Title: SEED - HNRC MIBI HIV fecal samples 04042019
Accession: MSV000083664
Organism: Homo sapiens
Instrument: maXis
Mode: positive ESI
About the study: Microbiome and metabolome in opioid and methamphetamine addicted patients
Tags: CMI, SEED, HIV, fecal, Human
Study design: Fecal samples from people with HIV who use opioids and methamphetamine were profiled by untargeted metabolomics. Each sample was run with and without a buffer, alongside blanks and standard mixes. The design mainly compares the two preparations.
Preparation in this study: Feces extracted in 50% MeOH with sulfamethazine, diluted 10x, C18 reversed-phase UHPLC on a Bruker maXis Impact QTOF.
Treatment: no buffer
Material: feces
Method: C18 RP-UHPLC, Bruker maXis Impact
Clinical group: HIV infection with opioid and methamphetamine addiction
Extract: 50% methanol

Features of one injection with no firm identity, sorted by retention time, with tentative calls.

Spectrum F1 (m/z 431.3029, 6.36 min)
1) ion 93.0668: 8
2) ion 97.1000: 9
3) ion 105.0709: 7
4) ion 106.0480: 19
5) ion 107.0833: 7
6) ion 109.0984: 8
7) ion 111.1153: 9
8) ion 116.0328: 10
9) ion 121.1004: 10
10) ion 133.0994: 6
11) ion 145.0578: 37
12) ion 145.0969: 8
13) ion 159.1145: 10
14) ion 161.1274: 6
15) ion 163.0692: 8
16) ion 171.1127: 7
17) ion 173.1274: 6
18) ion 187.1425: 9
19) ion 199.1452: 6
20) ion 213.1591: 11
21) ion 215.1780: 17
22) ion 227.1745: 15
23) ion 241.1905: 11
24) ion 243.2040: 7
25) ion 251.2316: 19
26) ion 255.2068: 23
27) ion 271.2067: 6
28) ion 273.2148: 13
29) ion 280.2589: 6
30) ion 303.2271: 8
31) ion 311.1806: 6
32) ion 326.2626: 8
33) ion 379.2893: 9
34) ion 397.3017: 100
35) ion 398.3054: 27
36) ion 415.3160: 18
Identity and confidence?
Fragments with one fitting formula: 105.0709 C8H9+, 97.1000 C7H13+.

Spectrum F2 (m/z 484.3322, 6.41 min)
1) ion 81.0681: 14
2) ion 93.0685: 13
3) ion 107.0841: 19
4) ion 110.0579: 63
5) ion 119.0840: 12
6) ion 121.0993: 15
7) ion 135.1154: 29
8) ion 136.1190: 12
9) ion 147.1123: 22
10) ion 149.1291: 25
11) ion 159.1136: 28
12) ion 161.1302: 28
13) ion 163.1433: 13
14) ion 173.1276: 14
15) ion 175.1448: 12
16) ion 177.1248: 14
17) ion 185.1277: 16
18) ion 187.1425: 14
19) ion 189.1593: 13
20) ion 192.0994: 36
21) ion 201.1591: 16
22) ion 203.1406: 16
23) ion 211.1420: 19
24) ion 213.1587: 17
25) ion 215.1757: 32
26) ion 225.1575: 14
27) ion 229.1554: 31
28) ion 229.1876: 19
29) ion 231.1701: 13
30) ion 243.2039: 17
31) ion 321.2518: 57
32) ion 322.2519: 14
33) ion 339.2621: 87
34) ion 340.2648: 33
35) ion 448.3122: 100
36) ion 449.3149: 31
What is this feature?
Neutral losses: 2 H2O to 448.3122. Fragments with one fitting formula: 163.1433 C7H19N2O2+, 147.1123 C6H15N2O2+.

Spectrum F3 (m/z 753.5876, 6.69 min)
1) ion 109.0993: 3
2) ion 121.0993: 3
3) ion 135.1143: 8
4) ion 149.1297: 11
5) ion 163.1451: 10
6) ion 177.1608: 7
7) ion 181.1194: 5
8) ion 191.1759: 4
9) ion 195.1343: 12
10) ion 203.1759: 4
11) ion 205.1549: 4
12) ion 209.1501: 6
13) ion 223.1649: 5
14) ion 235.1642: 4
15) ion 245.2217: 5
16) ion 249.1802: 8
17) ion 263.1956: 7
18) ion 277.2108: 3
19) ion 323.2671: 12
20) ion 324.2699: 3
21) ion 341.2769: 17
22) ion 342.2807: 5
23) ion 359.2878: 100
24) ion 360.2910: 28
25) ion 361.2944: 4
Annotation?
Formula candidates: C41H83N2NaO6P+ 0.09.

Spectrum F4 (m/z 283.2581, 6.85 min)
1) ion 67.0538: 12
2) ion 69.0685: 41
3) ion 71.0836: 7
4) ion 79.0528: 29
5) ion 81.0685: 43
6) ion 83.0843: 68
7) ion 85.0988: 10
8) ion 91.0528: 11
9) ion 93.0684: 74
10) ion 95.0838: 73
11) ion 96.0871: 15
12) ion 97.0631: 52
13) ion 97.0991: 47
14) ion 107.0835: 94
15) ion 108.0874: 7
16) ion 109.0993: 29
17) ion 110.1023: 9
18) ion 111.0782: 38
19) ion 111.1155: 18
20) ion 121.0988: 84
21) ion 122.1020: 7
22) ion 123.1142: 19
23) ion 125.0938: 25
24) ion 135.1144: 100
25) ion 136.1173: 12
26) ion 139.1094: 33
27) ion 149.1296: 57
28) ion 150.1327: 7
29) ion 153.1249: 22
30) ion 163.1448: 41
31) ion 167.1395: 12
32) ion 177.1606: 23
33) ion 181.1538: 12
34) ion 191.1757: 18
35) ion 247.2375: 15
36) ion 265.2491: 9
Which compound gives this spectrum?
Neutral losses: 2 H2O to 247.2375. Fragments with one fitting formula: 83.0843 C6H11+.

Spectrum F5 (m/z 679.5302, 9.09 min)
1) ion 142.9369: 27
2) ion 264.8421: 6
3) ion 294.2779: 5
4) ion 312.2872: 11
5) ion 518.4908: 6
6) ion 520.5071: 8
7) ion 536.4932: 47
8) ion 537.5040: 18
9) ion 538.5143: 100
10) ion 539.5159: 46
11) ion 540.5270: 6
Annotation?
Reads as inorganic or metal-containing ion. Confidence 0.80.

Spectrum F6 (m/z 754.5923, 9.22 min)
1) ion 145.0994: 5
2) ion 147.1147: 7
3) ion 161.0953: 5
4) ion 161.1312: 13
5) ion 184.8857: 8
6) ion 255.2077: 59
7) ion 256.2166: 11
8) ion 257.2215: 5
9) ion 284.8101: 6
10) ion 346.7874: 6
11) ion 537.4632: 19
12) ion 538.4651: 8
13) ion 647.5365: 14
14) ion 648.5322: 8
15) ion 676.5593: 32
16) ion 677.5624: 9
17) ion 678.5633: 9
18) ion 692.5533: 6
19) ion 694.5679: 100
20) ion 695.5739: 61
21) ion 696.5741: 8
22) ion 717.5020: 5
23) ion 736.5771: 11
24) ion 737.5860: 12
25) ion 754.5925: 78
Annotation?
Neutral losses: H2O to 736.5771, C2H4O2 to 694.5679.

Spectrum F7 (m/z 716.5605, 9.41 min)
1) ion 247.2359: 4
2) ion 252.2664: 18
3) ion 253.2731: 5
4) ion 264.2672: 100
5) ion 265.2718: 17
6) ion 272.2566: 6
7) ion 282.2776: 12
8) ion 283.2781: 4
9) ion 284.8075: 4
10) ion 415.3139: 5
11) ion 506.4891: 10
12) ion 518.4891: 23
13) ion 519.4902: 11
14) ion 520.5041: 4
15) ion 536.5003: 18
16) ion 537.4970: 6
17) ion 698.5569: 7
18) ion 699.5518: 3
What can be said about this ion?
Probably HexCer 34:1;O3, C40H77NO9, as [M+H]+. Confidence 0.72.
Peaks:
m/z 698.5569 C40H76NO8+ (H2O lost)
m/z 536.5003 C34H66NO3+ (C6H12O6 lost)
m/z 518.4891 C34H64NO2+ (C6H14O7 lost)
m/z 506.4891 C33H64NO2+
m/z 282.2776 C18H36NO+
m/z 272.2566 C16H34NO2+
m/z 264.2672 C18H34N+
m/z 252.2664 C17H34N+

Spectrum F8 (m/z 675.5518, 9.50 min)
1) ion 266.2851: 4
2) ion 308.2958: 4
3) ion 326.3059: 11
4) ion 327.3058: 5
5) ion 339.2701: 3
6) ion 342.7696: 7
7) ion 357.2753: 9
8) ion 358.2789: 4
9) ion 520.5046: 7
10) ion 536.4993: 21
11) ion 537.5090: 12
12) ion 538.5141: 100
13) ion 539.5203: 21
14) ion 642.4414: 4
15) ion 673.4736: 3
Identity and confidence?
Ion formula probably C42H75O6+. This scan alone may not settle the call. Confidence 0.67.
Peaks:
m/z 327.3058 C24H39+

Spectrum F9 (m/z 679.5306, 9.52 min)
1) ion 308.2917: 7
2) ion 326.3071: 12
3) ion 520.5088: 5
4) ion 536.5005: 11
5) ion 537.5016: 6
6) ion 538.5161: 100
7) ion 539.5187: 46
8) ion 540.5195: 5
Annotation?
Reads as inorganic or metal-containing ion. Confidence 0.80.

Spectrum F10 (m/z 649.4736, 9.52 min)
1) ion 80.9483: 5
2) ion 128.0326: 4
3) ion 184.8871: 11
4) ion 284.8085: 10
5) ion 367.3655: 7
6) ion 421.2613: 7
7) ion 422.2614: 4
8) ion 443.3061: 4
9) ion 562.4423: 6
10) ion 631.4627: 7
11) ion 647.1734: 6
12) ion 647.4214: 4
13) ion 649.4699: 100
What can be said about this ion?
Ion formula probably C35H66N2NaO7+. This scan alone may not settle the call.

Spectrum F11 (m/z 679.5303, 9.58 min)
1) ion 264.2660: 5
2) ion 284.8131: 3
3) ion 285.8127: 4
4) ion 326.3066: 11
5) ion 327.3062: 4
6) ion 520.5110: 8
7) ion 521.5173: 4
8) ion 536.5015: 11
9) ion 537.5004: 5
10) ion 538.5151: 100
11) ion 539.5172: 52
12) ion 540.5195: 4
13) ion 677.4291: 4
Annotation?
Reads as inorganic or metal-containing ion. Confidence 0.80.

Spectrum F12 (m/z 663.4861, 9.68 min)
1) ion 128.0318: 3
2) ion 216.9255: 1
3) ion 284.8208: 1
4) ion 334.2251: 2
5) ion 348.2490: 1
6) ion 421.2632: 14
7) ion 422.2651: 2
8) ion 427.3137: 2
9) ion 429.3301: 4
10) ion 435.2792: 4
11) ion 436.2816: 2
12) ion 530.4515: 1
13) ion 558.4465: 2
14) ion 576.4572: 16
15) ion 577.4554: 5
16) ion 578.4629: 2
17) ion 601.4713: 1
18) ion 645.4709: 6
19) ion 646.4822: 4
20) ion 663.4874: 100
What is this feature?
Tentatively Topostin D (D640), CCCCCCCCCCCCCC(CC(=O)NCC(=O)NC(CO)C(=O)O)OC(=O)CCCCCCCCCCCC(C)C or a related isomer (C36H68N2O7, [M+Na]+). Likely class: Carboxylic acids and derivatives. Confidence 0.52.
Peaks:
m/z 663.4874 precursor
m/z 558.4465 C33H61NNaO4+ (C3H7NO3 lost)
m/z 530.4515 C32H61NNaO3+ (C4H7NO4 lost)
m/z 435.2792 C22H40N2NaO5+
m/z 348.2490 C19H35NNaO3+
m/z 128.0318 C3H7NNaO3+
Possible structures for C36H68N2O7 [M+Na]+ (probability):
CC(C)CCCCCCCCCCCC(=O)OC(CCCCCCCCCCC(C)C)CC(=O)NCC(=O)NC(CO)C(=O)O: 0.30
Topostin D (D640), CCCCCCCCCCCCCC(CC(=O)NCC(=O)NC(CO)C(=O)O)OC(=O)CCCCCCCCCCCC(C)C: 0.11
NAGlySer 15:0/16:0, CCCCCCCCCCCCCCC(=O)OC(CCCCCCCC)CCCCCCC(=O)NCC(=O)NC(CO)C(=O)O: 0.04
CC(C)CCCCCCCCCCCC(CC(=O)NCC(=O)NC(CO)C(=O)O)OC(=O)CCCCCCCCCCC(C)C (in silico): 0.03
not listed: 0.52

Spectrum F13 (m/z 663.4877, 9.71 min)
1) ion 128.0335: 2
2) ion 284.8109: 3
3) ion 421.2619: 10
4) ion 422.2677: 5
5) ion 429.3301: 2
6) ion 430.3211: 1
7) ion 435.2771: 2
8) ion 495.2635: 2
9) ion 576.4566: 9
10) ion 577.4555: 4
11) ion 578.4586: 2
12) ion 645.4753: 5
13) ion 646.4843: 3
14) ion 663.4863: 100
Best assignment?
The ion is C36H68N2NaO7+. This scan alone may not settle the call.

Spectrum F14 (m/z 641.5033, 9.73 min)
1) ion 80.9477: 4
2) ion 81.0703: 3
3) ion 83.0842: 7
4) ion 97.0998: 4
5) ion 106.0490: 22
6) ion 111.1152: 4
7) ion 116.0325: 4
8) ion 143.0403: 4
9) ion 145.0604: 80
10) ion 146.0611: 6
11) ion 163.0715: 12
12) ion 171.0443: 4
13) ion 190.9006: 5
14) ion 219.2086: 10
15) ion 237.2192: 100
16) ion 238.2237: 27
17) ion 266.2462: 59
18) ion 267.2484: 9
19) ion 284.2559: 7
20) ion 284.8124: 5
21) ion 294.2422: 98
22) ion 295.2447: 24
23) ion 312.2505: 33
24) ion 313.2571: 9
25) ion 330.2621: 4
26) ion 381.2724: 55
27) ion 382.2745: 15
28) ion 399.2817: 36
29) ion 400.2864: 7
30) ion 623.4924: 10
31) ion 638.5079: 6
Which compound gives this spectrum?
Fragments with one fitting formula: 106.0490 C3H8NO3+, 83.0842 C6H11+.

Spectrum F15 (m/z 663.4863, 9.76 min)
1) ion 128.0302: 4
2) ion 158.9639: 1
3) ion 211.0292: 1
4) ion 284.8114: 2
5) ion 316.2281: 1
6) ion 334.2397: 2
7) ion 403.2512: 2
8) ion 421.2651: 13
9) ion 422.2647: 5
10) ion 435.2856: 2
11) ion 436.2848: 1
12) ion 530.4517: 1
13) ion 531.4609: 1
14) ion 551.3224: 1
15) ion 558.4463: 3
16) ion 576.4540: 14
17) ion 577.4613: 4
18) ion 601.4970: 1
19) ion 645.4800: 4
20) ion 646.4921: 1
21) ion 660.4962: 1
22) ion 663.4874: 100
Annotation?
Tentatively Topostin D (D640), CCCCCCCCCCCCCC(CC(=O)NCC(=O)NC(CO)C(=O)O)OC(=O)CCCCCCCCCCCC(C)C or a related isomer (C36H68N2O7, [M+Na]+). Likely class: Carboxylic acids and derivatives. Confidence 0.52.
Peaks:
m/z 663.4874 precursor
m/z 645.4800 C36H66N2NaO6+ (H2O lost)
m/z 577.4613 C34H61N2O5+ (C2H7NaO2 lost)
m/z 558.4463 C33H61NNaO4+ (C3H7NO3 lost)
m/z 530.4517 C32H61NNaO3+ (C4H7NO4 lost)
m/z 435.2856 C22H40N2NaO5+
m/z 421.2651 C21H38N2NaO5+
m/z 316.2281 C20H30NO2+
Possible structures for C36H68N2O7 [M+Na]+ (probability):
CC(C)CCCCCCCCCCCC(=O)OC(CCCCCCCCCCC(C)C)CC(=O)NCC(=O)NC(CO)C(=O)O: 0.30
Topostin D (D640), CCCCCCCCCCCCCC(CC(=O)NCC(=O)NC(CO)C(=O)O)OC(=O)CCCCCCCCCCCC(C)C: 0.11
NAGlySer 15:0/16:0, CCCCCCCCCCCCCCC(=O)OC(CCCCCCCC)CCCCCCC(=O)NCC(=O)NC(CO)C(=O)O: 0.04
CC(C)CCCCCCCCCCCC(CC(=O)NCC(=O)NC(CO)C(=O)O)OC(=O)CCCCCCCCCCC(C)C (in silico): 0.03
not listed: 0.52

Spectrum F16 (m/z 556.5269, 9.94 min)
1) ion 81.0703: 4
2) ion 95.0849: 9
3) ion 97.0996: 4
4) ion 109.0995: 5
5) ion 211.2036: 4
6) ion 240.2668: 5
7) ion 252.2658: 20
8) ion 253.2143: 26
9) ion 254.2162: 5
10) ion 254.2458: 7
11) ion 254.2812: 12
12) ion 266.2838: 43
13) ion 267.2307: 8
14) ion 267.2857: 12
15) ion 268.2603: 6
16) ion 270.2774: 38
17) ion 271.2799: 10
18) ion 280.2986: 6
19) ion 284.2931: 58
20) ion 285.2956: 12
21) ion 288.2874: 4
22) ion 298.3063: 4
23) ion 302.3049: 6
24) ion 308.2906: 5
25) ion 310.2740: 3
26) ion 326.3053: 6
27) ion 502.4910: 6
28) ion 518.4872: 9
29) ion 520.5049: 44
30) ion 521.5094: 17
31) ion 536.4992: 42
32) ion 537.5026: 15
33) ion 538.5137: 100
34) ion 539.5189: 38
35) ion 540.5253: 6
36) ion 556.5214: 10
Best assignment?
The ion is C34H70NO4+.
